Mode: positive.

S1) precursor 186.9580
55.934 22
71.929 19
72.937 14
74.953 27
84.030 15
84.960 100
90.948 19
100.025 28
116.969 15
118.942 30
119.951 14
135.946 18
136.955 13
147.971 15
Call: Formula: undetermined. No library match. RT = 13.2 min

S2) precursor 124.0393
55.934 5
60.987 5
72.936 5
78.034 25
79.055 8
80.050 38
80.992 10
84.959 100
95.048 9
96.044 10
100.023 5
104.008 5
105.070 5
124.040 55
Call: C6H6NO2+; most likely C6H5NO2 as [M+H]+. No structure assigned. RT = 12.8 min

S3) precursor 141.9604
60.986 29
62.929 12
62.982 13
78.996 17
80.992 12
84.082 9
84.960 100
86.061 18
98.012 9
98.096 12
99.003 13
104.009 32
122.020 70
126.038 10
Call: Formula: undetermined. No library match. RT = 15.8 min

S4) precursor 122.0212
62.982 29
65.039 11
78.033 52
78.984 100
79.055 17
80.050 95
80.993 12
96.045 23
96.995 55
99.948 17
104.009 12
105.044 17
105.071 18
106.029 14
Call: Formula: undetermined. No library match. RT = 13.3 min

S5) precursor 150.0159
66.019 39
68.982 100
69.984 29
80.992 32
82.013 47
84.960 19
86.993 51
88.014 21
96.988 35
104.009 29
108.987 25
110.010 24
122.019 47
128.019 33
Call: Formula: undetermined. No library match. RT = 14.7 min

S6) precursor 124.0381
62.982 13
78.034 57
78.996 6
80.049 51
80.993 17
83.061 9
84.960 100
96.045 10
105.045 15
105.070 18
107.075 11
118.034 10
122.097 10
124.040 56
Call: Mass differences fit CO2 to 80.049, CH2O2 to 78.034. Small ions: 80.049 C5H6N+, 78.034 C5H4N+. Formula: undetermined. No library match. RT = 13.2 min

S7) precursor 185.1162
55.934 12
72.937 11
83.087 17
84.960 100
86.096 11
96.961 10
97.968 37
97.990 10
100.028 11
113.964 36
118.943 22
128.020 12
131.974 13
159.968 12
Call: Formula: undetermined. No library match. RT = 12.2 min

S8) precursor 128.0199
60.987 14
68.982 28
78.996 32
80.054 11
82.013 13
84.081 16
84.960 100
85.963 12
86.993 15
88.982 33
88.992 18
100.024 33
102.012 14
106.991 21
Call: Mass differences fit CO to 100.024. Formula: undetermined. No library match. RT = 12.3 min

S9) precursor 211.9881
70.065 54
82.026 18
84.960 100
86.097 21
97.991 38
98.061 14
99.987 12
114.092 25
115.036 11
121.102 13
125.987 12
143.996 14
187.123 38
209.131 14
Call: Formula: undetermined. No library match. RT = 15.1 min

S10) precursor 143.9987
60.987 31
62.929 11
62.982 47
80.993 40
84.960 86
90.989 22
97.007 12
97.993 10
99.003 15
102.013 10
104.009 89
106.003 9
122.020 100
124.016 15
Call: Formula: undetermined. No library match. RT = 15.7 min

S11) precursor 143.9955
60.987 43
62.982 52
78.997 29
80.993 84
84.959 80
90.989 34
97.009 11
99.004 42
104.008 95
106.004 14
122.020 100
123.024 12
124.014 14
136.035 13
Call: Formula: undetermined. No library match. RT = 13.5 min

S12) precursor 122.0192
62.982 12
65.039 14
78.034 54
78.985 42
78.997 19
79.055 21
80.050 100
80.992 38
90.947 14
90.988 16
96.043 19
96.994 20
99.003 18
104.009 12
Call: Mass differences fit H2O to 104.009. Formula: undetermined. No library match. RT = 12.7 min

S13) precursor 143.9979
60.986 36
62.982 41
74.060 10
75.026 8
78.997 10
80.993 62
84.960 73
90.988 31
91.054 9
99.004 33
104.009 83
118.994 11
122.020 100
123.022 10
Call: Formula: undetermined. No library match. RT = 12.8 min

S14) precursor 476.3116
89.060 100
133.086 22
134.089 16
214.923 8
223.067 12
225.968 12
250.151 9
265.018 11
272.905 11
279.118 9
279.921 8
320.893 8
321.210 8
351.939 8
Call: Ion formula probably C26H42N3O5+. RT = 13.6 min.
Ranked candidates for C26H41N3O5 [M+H]+: 17% CC(C)CC(C=O)NC(=O)C(CC(C)C)NC(=O)C(CC(C)C)NC(=O)OCc1ccccc1 | 83% none of these

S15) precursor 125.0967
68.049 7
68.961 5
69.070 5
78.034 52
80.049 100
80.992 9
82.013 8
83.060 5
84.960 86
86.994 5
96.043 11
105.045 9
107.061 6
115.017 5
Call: Small ions: 69.070 C5H9+. Formula: undetermined. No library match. RT = 15.6 min

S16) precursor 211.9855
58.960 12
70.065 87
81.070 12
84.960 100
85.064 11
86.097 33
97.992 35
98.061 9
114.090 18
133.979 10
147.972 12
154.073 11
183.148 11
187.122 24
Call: Formula: undetermined. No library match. RT = 13.7 min

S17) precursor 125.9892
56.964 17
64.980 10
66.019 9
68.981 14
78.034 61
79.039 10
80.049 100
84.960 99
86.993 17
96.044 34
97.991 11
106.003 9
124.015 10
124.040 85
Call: Formula: undetermined. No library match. RT = 13.8 min

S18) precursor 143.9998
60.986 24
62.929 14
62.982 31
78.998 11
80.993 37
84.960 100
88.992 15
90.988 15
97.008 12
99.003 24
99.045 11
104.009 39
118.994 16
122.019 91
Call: Formula: undetermined. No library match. RT = 16.1 min

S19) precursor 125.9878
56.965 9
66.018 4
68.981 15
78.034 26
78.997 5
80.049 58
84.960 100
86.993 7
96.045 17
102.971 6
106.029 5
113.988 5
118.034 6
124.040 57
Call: Formula: undetermined. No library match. RT = 14.2 min

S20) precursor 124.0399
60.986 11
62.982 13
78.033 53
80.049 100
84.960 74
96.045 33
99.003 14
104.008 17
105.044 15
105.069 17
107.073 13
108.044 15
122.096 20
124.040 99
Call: C6H6NO2+; most likely C6H5NO2 as [M+H]+. No structure assigned. RT = 14.8 min

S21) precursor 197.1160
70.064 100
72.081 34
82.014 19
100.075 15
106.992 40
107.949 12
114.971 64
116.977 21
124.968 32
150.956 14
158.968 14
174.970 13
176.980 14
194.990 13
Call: Small ions: 72.081 C4H10N+. Formula: undetermined. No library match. RT = 14.2 min

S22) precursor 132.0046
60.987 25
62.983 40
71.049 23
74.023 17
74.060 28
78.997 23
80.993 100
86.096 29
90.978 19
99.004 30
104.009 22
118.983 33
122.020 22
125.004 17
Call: Formula: undetermined. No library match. RT = 14.6 min

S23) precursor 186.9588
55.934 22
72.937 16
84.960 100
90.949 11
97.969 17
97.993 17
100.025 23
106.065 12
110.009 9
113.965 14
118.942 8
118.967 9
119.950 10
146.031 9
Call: Formula: undetermined. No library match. RT = 12.2 min

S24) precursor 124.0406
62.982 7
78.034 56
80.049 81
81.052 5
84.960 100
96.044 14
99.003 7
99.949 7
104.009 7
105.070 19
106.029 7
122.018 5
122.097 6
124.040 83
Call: C6H6NO2+; most likely C6H5NO2 as [M+H]+. No structure assigned. RT = 14.0 min.
Assigned peaks: 78.034: C5H4N+ | 80.049: C5H6N+ | 96.044: C5H6NO+ | 106.029: C6H4NO+

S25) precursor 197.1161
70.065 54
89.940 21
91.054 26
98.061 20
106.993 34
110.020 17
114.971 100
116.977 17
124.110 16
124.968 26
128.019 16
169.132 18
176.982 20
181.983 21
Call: Formula: undetermined. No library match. RT = 15.6 min

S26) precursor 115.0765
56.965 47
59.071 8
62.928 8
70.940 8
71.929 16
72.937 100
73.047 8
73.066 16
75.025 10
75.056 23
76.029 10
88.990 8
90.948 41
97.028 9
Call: Mass differences fit C2H2O to 73.066. Small ions: 75.056 C2H7N2O+, 73.066 C4H9O+. Formula: undetermined. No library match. RT = 13.5 min

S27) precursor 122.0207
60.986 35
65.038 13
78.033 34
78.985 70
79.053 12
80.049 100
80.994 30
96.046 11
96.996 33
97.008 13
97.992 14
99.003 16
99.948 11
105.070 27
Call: Formula: undetermined. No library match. RT = 12.5 min

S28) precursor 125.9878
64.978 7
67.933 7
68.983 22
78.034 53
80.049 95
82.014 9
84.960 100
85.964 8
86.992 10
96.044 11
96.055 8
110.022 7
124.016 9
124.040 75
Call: Formula: undetermined. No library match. RT = 13.4 min

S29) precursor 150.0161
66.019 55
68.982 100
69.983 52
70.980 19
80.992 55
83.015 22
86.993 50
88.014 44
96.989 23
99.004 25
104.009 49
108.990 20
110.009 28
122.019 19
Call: Formula: undetermined. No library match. RT = 16.1 min

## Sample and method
MS platform: maXis
Sample metadata: run type: blank
Project: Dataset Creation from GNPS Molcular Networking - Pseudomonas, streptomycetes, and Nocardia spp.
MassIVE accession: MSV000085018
